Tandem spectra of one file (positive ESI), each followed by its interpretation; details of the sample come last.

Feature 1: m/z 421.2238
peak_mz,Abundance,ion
243.1742,0.06,
307.1772,0.07,C14H27O7+
313.1128,0.05,
322.2985,0.04,
341.2653,1.00,C18H38NaO4+ loss of SO3
342.2674,0.18,
342.3049,0.02,
362.1896,0.05,
370.6733,0.08,
381.1857,0.04,
Identity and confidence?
[M+Na]+ of C18H38O7S; probably 2-[2-(2-dodecoxyethoxy)ethoxy]ethyl hydrogen sulfate, CCCCCCCCCCCCOCCOCCOCCOS(=O)(=O)O or a near isomer. Elutes at 6.0 min.
Ranked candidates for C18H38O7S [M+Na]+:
  2-[2-(2-dodecoxyethoxy)ethoxy]ethyl hydrogen sulfate, CCCCCCCCCCCCOCCOCCOCCOS(=O)(=O)O 70%
  none of these 30%

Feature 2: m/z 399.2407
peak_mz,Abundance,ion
89.0600,0.15,C4H9O2+
109.1022,0.07,C8H13+
129.0495,0.06,
151.0946,0.20,
283.2602,0.14,
296.2907,0.09,
319.2861,1.00,C18H39O4+ loss of SO3
320.2865,0.07,
325.2368,0.05,
346.1987,0.06,
Identity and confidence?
Tentatively 2-[2-(2-dodecoxyethoxy)ethoxy]ethyl hydrogen sulfate, CCCCCCCCCCCCOCCOCCOCCOS(=O)(=O)O or a related isomer (C18H38O7S, [M+H]+). Class: Organic sulfuric acids and derivatives. A better scan would help confirm this. Elutes at 6.0 min.
Ranked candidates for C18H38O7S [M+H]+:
  2-[2-(2-dodecoxyethoxy)ethoxy]ethyl hydrogen sulfate, CCCCCCCCCCCCOCCOCCOCCOS(=O)(=O)O 62%
  none of these 38%

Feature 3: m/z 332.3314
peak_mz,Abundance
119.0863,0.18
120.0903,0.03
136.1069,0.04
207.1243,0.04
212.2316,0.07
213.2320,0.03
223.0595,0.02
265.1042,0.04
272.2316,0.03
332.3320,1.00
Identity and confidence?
The ion is C23H42N+. A better scan would help confirm this. Elutes at 6.0 min.

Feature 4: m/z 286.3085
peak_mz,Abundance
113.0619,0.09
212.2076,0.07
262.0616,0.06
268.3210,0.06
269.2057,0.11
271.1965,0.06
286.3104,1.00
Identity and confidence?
The ion is C18H40NO+. A better scan would help confirm this. Elutes at 6.1 min.

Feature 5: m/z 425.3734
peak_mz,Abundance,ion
143.1073,0.02,
165.0875,0.04,
299.1251,0.03,
307.2596,0.04,
313.1599,0.03,
322.3084,1.00,C21H40NO+
323.3156,0.12,
342.2797,0.04,
419.1861,0.02,
425.3748,0.26,C25H49N2O3+ (precursor)
Which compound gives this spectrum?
Tentatively CCCCCCCCC=CCCCCCCCC(=O)NCCC[N+](C)(C)CC(=O)[O-] or a related isomer (C25H48N2O3, [M+H]+). Elutes at 6.0 min.
Ranked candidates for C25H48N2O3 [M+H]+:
  CCCCCCCCC=CCCCCCCCC(=O)NCCC[N+](C)(C)CC(=O)[O-] 68%
  none of these 32%

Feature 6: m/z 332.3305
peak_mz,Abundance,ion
91.0533,0.02,C7H7+
106.0509,0.03,
119.0850,0.27,C9H11+
120.0878,0.08,
178.0075,0.02,
212.2400,0.14,
214.2500,0.03,
267.1617,0.02,
273.1782,0.02,
332.3301,1.00,C23H42N+ (precursor)
Identity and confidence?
[M]+ of C23H42N; probably Benzyl-dimethyl-tetradecylammonium, CCCCCCCCCCCCCC[N+](C)(C)Cc1ccccc1 or a near isomer. Class: Benzene and substituted derivatives. A better scan would help confirm this. Elutes at 6.1 min.
Ranked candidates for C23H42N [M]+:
  Benzyl-dimethyl-tetradecylammonium, CCCCCCCCCCCCCC[N+](C)(C)Cc1ccccc1 89%
  none of these 11%

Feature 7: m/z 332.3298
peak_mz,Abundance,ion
91.0538,0.02,C7H7+
98.9827,0.02,
107.0908,0.02,
119.0851,0.26,C9H11+
120.0880,0.05,
208.1282,0.03,
212.2346,0.05,
271.1966,0.02,
330.3152,0.02,
332.3318,1.00,C23H42N+ (precursor)
Identity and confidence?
[M]+ of C23H42N; probably Benzyl-dimethyl-tetradecylammonium, CCCCCCCCCCCCCC[N+](C)(C)Cc1ccccc1 or a near isomer. A better scan would help confirm this. Elutes at 6.1 min.
Ranked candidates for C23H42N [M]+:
  Benzyl-dimethyl-tetradecylammonium, CCCCCCCCCCCCCC[N+](C)(C)Cc1ccccc1 86%
  none of these 14%

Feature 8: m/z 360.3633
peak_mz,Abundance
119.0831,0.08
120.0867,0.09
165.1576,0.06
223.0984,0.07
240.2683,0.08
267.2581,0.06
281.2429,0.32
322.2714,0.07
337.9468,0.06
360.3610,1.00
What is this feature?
The ion is C25H46N+. A better scan would help confirm this. Elutes at 6.5 min.

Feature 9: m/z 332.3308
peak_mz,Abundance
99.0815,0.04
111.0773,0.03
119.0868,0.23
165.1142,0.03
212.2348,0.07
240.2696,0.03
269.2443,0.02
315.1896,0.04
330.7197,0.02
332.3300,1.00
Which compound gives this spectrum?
The ion is C23H42N+. A better scan would help confirm this. Elutes at 6.0 min.

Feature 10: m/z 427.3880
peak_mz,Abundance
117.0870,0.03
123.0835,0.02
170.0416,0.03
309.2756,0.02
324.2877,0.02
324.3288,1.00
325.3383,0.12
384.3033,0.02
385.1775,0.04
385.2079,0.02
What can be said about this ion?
The ion is C25H51N2O3+. A better scan would help confirm this. Elutes at 6.4 min.

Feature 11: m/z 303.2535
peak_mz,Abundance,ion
97.0626,0.09,
97.0990,0.15,
109.1009,0.09,C8H13+
127.1435,0.10,
151.1427,0.07,
185.1332,0.07,
194.0345,0.10,
211.2020,0.37,
285.2428,1.00,C17H33O3+ loss of H2O
301.1604,0.10,
Annotation?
A weak lead: MG 14:0, C17H34O4, [M+H]+. A better scan would help confirm this. Elutes at 6.5 min.

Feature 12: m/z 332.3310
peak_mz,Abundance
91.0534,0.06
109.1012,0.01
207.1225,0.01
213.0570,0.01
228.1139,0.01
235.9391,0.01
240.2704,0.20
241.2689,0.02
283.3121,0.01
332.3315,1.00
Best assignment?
The ion is C23H42N+. A better scan would help confirm this. Elutes at 6.2 min.

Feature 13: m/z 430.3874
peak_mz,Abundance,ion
133.0864,0.02,
155.1092,0.02,
268.1630,0.03,
297.2812,0.03,
303.1785,0.02,
311.2938,1.00,C20H39O2+
312.2972,0.38,
325.3292,0.02,
387.1951,0.02,
430.3869,0.72,C25H52NO4+ (precursor)
What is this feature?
Ion formula probably C25H52NO4+. A better scan would help confirm this. Elutes at 6.5 min.

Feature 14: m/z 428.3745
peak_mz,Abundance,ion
139.1165,0.02,
153.1007,0.02,
177.0870,0.01,
194.1970,0.02,
209.0758,0.01,
309.2770,1.00,C20H37O2+
310.2805,0.24,
311.2776,0.01,
312.2704,0.01,
428.3719,0.92,C25H50NO4+ (precursor)
Identity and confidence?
The ion is C25H50NO4+. A better scan would help confirm this. Elutes at 6.2 min.

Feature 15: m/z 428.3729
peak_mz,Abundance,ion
125.1422,0.03,
175.1508,0.02,
231.2048,0.02,
309.2795,0.65,C20H37O2+
310.2878,0.13,
311.2803,0.04,
336.3429,0.02,
385.2400,0.02,
415.1886,0.02,
428.3728,1.00,C25H50NO4+ (precursor)
Best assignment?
The ion is C25H50NO4+. A better scan would help confirm this. Elutes at 6.1 min.
Ranked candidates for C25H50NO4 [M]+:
  CCCCCCCCC=CCCCCCCCC(=O)OCC[N+](C)(CCO)CCO 10%
  CCCCCCCCCCCCCCCC(CC(=O)OCC[N+](C)(C)C)OC(C)=O (in silico) 5%
  none of these 85%

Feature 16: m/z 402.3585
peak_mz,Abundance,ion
283.2639,1.00,C18H35O2+
284.2639,0.21,
285.2672,0.02,
320.2855,0.01,
402.3575,0.75,C23H48NO4+ (precursor)
Which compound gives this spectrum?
[M]+ of C23H48NO4; probably 2-hexadecanoyloxyethyl-bis(2-hydroxyethyl)-methylazanium, CCCCCCCCCCCCCCCC(=O)OCC[N+](C)(CCO)CCO or a near isomer. Elutes at 6.0 min.
Ranked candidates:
  2-hexadecanoyloxyethyl-bis(2-hydroxyethyl)-methylazanium, CCCCCCCCCCCCCCCC(=O)OCC[N+](C)(CCO)CCO as [M]+ 70%
  2-[2-[2-(methylamino)ethoxy]ethoxy]ethyl hexadecanoate, CCCCCCCCCCCCCCCC(=O)OCCOCCOCCNC as [M+H]+ 3%
  none of these 27%

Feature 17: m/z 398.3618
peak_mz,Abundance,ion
275.2090,0.05,
296.3000,0.02,
309.2795,0.75,C20H37O2+ loss of C4H11NO
310.2762,0.17,C19H36NO2+ loss of C5H12O
311.2971,0.03,
320.1872,0.04,
375.1588,0.03,
380.3125,0.02,
396.1961,0.05,
398.3610,1.00,C24H48NO3+ (precursor)
Which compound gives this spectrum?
The ion is C24H48NO3+. A better scan would help confirm this. Elutes at 6.2 min.

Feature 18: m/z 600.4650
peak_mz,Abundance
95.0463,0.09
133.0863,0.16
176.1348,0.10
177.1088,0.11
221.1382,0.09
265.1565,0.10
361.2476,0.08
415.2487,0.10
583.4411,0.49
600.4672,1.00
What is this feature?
The ion is C30H66NO10+. A better scan would help confirm this. Elutes at 6.6 min.

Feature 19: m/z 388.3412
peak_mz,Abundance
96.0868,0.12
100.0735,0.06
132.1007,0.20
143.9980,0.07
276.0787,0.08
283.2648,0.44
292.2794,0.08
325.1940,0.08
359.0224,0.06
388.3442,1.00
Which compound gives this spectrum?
Ion formula probably C22H46NO4+. Elutes at 6.0 min.

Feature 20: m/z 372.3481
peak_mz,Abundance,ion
97.1043,0.04,
116.1070,0.03,
269.2737,0.03,
283.2626,1.00,C18H35O2+ loss of C4H11NO
284.2657,0.14,
285.2669,0.08,
355.2933,0.03,
355.3205,0.02,
370.3276,0.06,
372.3463,0.86,C22H46NO3+ (precursor)
Identity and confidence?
[M]+ of C22H46NO3; probably 2-hexadecanoyloxyethyl-(2-hydroxyethyl)-dimethylazanium, CCCCCCCCCCCCCCCC(=O)OCC[N+](C)(C)CCO or a near isomer. Elutes at 6.1 min.
Ranked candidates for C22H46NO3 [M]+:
  2-hexadecanoyloxyethyl-(2-hydroxyethyl)-dimethylazanium, CCCCCCCCCCCCCCCC(=O)OCC[N+](C)(C)CCO 80%
  none of these 20%

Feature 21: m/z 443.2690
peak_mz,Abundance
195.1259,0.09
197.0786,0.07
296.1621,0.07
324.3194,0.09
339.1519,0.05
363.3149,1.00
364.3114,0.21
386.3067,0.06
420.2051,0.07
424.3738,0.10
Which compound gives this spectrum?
Ion formula probably C20H43O8S+. A better scan would help confirm this. Some main peaks are unassigned, so the spectrum may be mixed. Elutes at 6.1 min.

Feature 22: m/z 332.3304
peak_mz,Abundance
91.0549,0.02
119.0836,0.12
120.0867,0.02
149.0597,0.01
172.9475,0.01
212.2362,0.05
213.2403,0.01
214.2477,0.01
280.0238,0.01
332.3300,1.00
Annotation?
The ion is C23H42N+. A better scan would help confirm this. Elutes at 6.1 min.

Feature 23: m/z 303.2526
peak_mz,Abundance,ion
95.0830,0.17,
109.0980,0.08,
129.1237,0.05,
137.1251,0.05,
193.1972,0.05,
211.2046,0.79,C14H27O+ loss of C3H8O3
212.2080,0.19,
229.2194,0.19,
285.2408,1.00,C17H33O3+ loss of H2O
286.2407,0.32,
Identity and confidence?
A weak lead: MG 14:0, C17H34O4, [M+H]+. A better scan would help confirm this. Elutes at 6.5 min.

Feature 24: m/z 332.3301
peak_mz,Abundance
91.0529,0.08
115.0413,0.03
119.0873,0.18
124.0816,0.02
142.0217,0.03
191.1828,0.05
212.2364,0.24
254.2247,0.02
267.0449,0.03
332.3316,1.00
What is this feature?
The ion is C23H42N+. A better scan would help confirm this. Elutes at 6.0 min.

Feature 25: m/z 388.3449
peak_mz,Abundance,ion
132.1022,0.05,C6H14NO2+
146.0566,0.03,
189.1145,0.02,
205.1935,0.02,C15H25+
211.0263,0.02,
250.9767,0.04,
283.2612,0.27,C18H35O2+
284.2645,0.04,
356.2280,0.04,
388.3415,1.00,C22H46NO4+ (precursor)
Annotation?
Ion formula probably C22H46NO4+. A better scan would help confirm this. Elutes at 6.0 min.

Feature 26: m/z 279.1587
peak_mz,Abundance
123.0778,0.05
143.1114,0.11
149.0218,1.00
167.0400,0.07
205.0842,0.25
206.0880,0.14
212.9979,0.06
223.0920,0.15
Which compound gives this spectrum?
The ion is C16H23O4+. A better scan would help confirm this. Some main peaks are unassigned, so the spectrum may be mixed. Elutes at 6.2 min.

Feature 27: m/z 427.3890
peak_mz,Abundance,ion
89.0584,0.01,
125.0285,0.02,
197.2255,0.01,
249.2575,0.01,
309.2743,0.02,
324.3256,1.00,C21H42NO+
325.3282,0.25,
326.3394,0.02,
425.3527,0.01,
427.3885,0.34,C25H51N2O3+ (precursor)
Best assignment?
Tentatively carboxymethyl-dimethyl-[3-(octadecanoylamino)propyl]azanium, CCCCCCCCCCCCCCCCCC(=O)NCCC[N+](C)(C)CC(=O)[O-] or a related isomer (C25H50N2O3, [M+H]+). Elutes at 6.4 min.
Ranked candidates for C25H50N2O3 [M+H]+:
  carboxymethyl-dimethyl-[3-(octadecanoylamino)propyl]azanium, CCCCCCCCCCCCCCCCCC(=O)NCCC[N+](C)(C)CC(=O)[O-] 60%
  CC(C)CCCCCCCCCCCCCCC(=O)NCCC[N+](C)(C)CC(=O)[O-] 4%
  none of these 36%

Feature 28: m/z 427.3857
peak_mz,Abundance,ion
137.0626,0.01,
247.1422,0.02,
254.1902,0.01,
268.2999,0.02,
324.3270,1.00,C21H42NO+
325.3300,0.29,
326.3318,0.02,
385.1859,0.01,
425.2857,0.02,
427.3911,0.19,C25H51N2O3+ (precursor)
Which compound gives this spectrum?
Tentatively carboxymethyl-dimethyl-[3-(octadecanoylamino)propyl]azanium, CCCCCCCCCCCCCCCCCC(=O)NCCC[N+](C)(C)CC(=O)[O-] or a related isomer (C25H50N2O3, [M+H]+). A better scan would help confirm this. Elutes at 6.4 min.
Ranked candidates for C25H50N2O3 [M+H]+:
  carboxymethyl-dimethyl-[3-(octadecanoylamino)propyl]azanium, CCCCCCCCCCCCCCCCCC(=O)NCCC[N+](C)(C)CC(=O)[O-] 53%
  CC(C)CCCCCCCCCCCCCCC(=O)NCCC[N+](C)(C)CC(=O)[O-] 4%
  none of these 43%

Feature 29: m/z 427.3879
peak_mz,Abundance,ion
132.1004,0.02,
169.0981,0.01,
309.2702,0.02,
310.2766,0.01,
324.3252,1.00,C21H42NO+
325.3310,0.21,
326.3287,0.02,
375.2393,0.02,
385.1881,0.02,
427.3847,0.23,C25H51N2O3+ (precursor)
Which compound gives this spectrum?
Tentatively carboxymethyl-dimethyl-[3-(octadecanoylamino)propyl]azanium, CCCCCCCCCCCCCCCCCC(=O)NCCC[N+](C)(C)CC(=O)[O-] or a related isomer (C25H50N2O3, [M+H]+). Elutes at 6.4 min.
Ranked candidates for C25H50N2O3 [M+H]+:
  carboxymethyl-dimethyl-[3-(octadecanoylamino)propyl]azanium, CCCCCCCCCCCCCCCCCC(=O)NCCC[N+](C)(C)CC(=O)[O-] 69%
  CC(C)CCCCCCCCCCCCCCC(=O)NCCC[N+](C)(C)CC(=O)[O-] 6%
  none of these 25%

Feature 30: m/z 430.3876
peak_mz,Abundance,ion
171.1812,0.01,
309.2790,0.02,
311.2941,1.00,C20H39O2+
312.2975,0.17,
313.2910,0.02,
325.2975,0.01,
325.3335,0.03,
375.2534,0.02,
427.3982,0.01,
430.3881,0.74,C25H52NO4+ (precursor)
Which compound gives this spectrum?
Tentatively bis(2-hydroxyethyl)-methyl-(2-octadecanoyloxyethyl)azanium, CCCCCCCCCCCCCCCCCC(=O)OCC[N+](C)(CCO)CCO or a related isomer (C25H52NO4, [M]+). Elutes at 6.5 min.
Ranked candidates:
  bis(2-hydroxyethyl)-methyl-(2-octadecanoyloxyethyl)azanium, CCCCCCCCCCCCCCCCCC(=O)OCC[N+](C)(CCO)CCO as [M]+ 62%
  2-(2-prop-2-enoxyethoxy)ethyl octadecanoate, C=CCOCCOCCOC(=O)CCCCCCCCCCCCCCCCC as [M+NH4]+ 4%
  2-[2-[2-(methylamino)ethoxy]ethoxy]ethyl octadecanoate, CCCCCCCCCCCCCCCCCC(=O)OCCOCCOCCNC as [M+H]+ 3%
  none of these 31%

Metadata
Organism: Homo sapiens
Instrument: maXis
Preparation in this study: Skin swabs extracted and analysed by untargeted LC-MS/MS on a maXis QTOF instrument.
Material: skin swab
Clinical group: healthy
Data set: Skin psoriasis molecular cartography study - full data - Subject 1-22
Keywords: Skin, Psoriasis
